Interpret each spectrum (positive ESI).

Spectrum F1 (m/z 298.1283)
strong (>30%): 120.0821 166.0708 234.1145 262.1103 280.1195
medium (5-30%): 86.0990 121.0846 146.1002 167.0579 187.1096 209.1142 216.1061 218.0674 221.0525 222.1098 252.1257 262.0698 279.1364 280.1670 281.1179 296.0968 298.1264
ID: Tentative composition C14H20NO6+. RT 1.0 min.

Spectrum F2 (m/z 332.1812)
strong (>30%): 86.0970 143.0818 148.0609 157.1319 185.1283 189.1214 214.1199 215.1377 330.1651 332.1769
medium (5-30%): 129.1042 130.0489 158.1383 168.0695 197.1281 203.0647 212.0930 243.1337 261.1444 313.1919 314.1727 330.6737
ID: Tentative composition C14H26N3O6+. RT 1.1 min.
Peaks:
  m/z 261.1444 C11H21N2O5+
  m/z 243.1337 C11H19N2O4+
  m/z 197.1281 C10H17N2O2+
  m/z 185.1283 C9H17N2O2+
  m/z 148.0609 C5H10NO4+
  m/z 143.0818 C6H11N2O2+
  m/z 130.0489 C5H8NO3+
  m/z 86.0970 C5H12N+

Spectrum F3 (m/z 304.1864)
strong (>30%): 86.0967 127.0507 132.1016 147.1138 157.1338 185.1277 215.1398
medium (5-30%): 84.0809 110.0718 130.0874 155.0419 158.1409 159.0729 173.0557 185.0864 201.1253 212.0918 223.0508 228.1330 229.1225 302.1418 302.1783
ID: Tentative composition C13H26N3O5+. RT 1.0 min.
Peaks:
  m/z 215.1398 C10H19N2O3+
  m/z 212.0918 C10H14NO4+
  m/z 201.1253 C12H15N3+•
  m/z 185.1277 C9H17N2O2+
  m/z 173.0557 C6H9N2O4+
  m/z 157.1338 C8H17N2O+
  m/z 132.1016 C6H14NO2+
  m/z 127.0507 C5H7N2O2+
  m/z 110.0718 C5H8N3+
  m/z 86.0967 C5H12N+
  m/z 84.0809 C5H10N+
Structure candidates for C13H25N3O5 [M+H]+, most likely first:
  Ala-Leu-Thr, CC(C)CC(NC(=O)C(C)N)C(=O)NC(C(=O)O)C(C)O: 0.10
  Ala-Ile-Thr, CCC(C)C(NC(=O)C(C)N)C(=O)NC(C(=O)O)C(C)O: 0.04
  Ala-Thr-Leu, CC(C)CC(NC(=O)C(NC(=O)C(C)N)C(C)O)C(=O)O: 0.03
  other: 0.83

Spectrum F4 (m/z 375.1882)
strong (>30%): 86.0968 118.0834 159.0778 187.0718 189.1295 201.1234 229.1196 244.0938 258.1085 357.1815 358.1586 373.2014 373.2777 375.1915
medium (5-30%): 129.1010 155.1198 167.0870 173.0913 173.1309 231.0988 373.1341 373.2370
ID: Fragments with one fitting formula: 173.0913 C7H13N2O3+, 86.0968 C5H12N+. Formula: undetermined. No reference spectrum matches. RT 1.1 min.

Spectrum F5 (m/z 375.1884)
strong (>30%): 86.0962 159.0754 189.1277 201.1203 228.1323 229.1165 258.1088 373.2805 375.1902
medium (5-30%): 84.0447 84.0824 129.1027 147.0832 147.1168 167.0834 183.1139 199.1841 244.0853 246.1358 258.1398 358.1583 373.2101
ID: Fragments with one fitting formula: 147.1168 C11H15+, 129.1027 C6H13N2O+, 86.0962 C5H12N+, 84.0447 C4H6NO+. Formula: undetermined. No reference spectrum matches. RT 1.0 min.

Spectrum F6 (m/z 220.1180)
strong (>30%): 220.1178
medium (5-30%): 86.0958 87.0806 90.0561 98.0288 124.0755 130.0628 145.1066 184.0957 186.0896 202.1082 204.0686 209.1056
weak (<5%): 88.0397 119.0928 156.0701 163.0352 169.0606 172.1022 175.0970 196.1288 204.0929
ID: Tentative composition C9H18NO5+. RT 1.1 min.

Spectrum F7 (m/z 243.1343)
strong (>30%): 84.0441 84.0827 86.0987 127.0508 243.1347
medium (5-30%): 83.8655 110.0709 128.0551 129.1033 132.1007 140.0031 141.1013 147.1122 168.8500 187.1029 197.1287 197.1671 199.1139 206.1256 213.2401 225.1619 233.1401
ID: Tentative composition C11H19N2O4+. RT 1.0 min.

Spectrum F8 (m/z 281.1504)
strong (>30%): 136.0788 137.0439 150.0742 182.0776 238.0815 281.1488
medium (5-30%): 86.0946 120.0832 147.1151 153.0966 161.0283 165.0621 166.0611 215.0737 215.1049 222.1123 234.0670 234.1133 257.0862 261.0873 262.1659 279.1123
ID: Tentative composition C14H21N2O4+. A better scan would help confirm this. Much of the strong signal is not assigned to this ion. RT 1.0 min.

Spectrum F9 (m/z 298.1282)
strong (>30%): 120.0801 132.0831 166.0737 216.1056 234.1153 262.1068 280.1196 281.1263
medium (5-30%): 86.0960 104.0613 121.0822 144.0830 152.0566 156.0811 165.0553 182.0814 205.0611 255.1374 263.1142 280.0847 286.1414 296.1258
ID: Neutral losses: 2 H2O to 262.1068. Fragments with one fitting formula: 156.0811 C11H10N+, 120.0801 C8H10N+, 86.0960 C5H12N+. Formula: undetermined. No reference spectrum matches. RT 1.0 min.

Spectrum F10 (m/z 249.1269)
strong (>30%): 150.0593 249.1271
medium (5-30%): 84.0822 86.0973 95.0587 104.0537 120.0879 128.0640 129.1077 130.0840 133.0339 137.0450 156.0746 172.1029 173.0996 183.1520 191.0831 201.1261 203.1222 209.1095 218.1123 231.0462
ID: Neutral losses: CH2O2 to 203.1222. Formula: undetermined. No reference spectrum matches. RT 1.1 min.

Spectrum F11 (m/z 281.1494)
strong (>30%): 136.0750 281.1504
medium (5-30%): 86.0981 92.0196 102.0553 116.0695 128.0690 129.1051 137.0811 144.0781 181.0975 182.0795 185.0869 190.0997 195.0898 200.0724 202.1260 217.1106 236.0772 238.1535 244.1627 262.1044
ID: Ion formula C14H21N2O4+; adduct and structure open. A better scan would help confirm this. RT 1.1 min.

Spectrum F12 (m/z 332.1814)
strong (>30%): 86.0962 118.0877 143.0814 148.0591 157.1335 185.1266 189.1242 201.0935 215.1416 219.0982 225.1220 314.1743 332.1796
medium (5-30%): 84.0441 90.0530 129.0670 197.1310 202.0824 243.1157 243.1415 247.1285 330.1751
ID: Tentative composition C14H26N3O6+. RT 1.1 min.

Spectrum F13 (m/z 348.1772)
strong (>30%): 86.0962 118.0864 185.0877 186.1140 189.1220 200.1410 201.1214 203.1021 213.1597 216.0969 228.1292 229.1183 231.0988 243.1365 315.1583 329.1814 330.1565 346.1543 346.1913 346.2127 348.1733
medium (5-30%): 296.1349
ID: Fragments with one fitting formula: 118.0864 C5H12NO2+, 86.0962 C5H12N+. Formula: undetermined. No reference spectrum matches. RT 1.1 min.

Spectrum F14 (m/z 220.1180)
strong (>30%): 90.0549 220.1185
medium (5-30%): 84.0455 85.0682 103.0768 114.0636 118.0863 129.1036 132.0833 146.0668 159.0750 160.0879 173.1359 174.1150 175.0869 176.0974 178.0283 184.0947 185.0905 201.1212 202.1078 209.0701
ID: Tentatively pantothenic acid, CC(C)(CO)C(O)C(=O)NCCC(=O)O (C9H17NO5, [M+H]+). RT 1.1 min.

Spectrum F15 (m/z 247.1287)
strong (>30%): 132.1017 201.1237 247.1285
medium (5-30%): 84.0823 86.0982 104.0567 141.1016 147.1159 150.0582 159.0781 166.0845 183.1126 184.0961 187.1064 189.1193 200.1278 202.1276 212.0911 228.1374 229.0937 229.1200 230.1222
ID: C10H19N2O5+; most likely C10H18N2O5 as [M+H]+. No structure assigned. RT 1.1 min.

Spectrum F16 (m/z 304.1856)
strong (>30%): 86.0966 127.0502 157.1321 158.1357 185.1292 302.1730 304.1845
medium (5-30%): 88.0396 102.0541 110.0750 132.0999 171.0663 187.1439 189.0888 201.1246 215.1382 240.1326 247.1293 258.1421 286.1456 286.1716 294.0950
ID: Tentative composition C13H26N3O5+. The call may need more than this one scan. RT 1.0 min.

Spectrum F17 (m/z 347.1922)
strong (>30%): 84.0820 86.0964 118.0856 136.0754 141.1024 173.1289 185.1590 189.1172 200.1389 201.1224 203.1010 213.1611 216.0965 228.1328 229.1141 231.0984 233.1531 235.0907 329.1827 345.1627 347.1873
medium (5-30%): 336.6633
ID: Tentative composition C14H27N4O6+. RT 1.0 min.
Peaks:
  m/z 329.1827 C14H25N4O5+
  m/z 233.1531 C13H19N3O+•
  m/z 231.0984 C9H15N2O5+
  m/z 229.1141 C5H17N4O6+
  m/z 201.1224 C9H17N2O3+
  m/z 200.1389 C9H18N3O2+
  m/z 173.1289 C8H17N2O2+
  m/z 141.1024 C7H13N2O+
  m/z 136.0754 C8H10NO+
  m/z 118.0856 C5H12NO2+
  m/z 86.0964 C5H12N+
Structure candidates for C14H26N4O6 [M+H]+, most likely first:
  Asn-Ile-Thr, CCC(C)C(NC(=O)C(N)CC(N)=O)C(=O)NC(C(=O)O)C(C)O: 0.14
  Leu-Asn-Thr, CC(C)CC(N)C(=O)NC(CC(N)=O)C(=O)NC(C(=O)O)C(C)O: 0.10
  Asn-Leu-Thr, CC(C)CC(NC(=O)C(N)CC(N)=O)C(=O)NC(C(=O)O)C(C)O: 0.08
  Ile-Asn-Thr, CCC(C)C(N)C(=O)NC(CC(N)=O)C(=O)NC(C(=O)O)C(C)O: 0.07
  other: 0.61

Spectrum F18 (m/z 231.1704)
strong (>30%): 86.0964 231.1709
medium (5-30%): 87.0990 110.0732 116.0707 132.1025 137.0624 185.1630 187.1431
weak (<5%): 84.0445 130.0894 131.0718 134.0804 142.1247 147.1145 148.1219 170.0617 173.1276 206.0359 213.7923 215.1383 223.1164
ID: C11H23N2O3+; most likely C11H22N2O3 as [M+H]+. No structure assigned. RT 1.1 min.
Peaks:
  m/z 231.1709 C11H23N2O3+ (precursor)
  m/z 187.1431 C9H19N2O2+
  m/z 173.1276 C8H17N2O2+
  m/z 134.0804 C5H12NO3+
  m/z 132.1025 C6H14NO2+
  m/z 116.0707 C5H10NO2+
  m/z 86.0964 C5H12N+

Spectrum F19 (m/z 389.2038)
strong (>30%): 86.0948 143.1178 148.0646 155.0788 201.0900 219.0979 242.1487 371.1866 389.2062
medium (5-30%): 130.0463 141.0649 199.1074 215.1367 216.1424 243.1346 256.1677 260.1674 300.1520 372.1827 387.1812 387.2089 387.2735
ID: Fragments with one fitting formula: 143.1178 C7H15N2O+. Formula: undetermined. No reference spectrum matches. RT 1.1 min.

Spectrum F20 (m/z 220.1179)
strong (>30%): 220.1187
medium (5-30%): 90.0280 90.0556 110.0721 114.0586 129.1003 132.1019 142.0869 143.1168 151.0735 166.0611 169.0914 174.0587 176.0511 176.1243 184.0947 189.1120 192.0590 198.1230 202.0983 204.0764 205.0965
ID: Tentative composition C9H18NO5+. RT 1.0 min.

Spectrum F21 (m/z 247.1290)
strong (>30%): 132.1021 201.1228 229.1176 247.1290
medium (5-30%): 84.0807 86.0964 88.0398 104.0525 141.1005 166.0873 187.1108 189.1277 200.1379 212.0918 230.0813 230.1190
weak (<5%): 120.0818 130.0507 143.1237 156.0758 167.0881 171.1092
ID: Tentatively aspartylleucine, CC(C)CC(NC(=O)C(N)CC(=O)O)C(=O)O or a related isomer (C10H18N2O5, [M+H]+). Likely class: Carboxylic acids and derivatives. RT 1.0 min.
Peaks:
  m/z 247.1290 C10H19N2O5+ (precursor)
  m/z 229.1176 C10H17N2O4+
  m/z 212.0918 C10H14NO4+
  m/z 201.1228 C9H17N2O3+
  m/z 132.1021 C6H14NO2+
  m/z 130.0507 C5H8NO3+
  m/z 88.0398 C3H6NO2+
  m/z 86.0964 C5H12N+
  m/z 84.0807 C5H10N+
Structure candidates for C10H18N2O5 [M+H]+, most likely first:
  aspartylleucine, CC(C)CC(NC(=O)C(N)CC(=O)O)C(=O)O: 0.58
  Asp-Ile, CCC(C)C(NC(=O)C(N)CC(=O)O)C(=O)O: 0.11
  other: 0.31

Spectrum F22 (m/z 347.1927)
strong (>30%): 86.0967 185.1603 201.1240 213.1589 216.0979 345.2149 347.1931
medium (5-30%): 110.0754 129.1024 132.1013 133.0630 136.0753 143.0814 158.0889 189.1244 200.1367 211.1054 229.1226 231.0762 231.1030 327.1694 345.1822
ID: Tentative composition C14H27N4O6+. A better scan would help confirm this. RT 1.0 min.
Peaks:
  m/z 347.1931 C14H27N4O6+ (precursor)
  m/z 216.0979 C8H14N3O4+
  m/z 213.1589 C11H21N2O2+
  m/z 201.1240 C9H17N2O3+
  m/z 143.0814 C6H11N2O2+
  m/z 136.0753 C8H10NO+
  m/z 133.0630 C7H7N3+•
  m/z 132.1013 C6H14NO2+
  m/z 129.1024 C6H13N2O+
  m/z 86.0967 C5H12N+
Structure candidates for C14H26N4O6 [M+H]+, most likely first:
  Leu-Asn-Thr, CC(C)CC(N)C(=O)NC(CC(N)=O)C(=O)NC(C(=O)O)C(C)O: 0.06
  Asn-Ile-Thr, CCC(C)C(NC(=O)C(N)CC(N)=O)C(=O)NC(C(=O)O)C(C)O: 0.05
  Ile-Asn-Thr, CCC(C)C(N)C(=O)NC(CC(N)=O)C(=O)NC(C(=O)O)C(C)O: 0.04
  Leu-Thr-Asn, CC(C)CC(N)C(=O)NC(C(=O)NC(CC(N)=O)C(=O)O)C(C)O: 0.03
  Ile-Thr-Asn, CCC(C)C(N)C(=O)NC(C(=O)NC(CC(N)=O)C(=O)O)C(C)O: 0.03
  other: 0.79

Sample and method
Organism or sample type: Mus musculus
Mass spectrometer: Bruker impact HD (Q-TOF)
Preparation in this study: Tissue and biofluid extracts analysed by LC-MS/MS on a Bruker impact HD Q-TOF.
Time: embryonic day 17.5
Treatment: saline (vehicle control)
Project: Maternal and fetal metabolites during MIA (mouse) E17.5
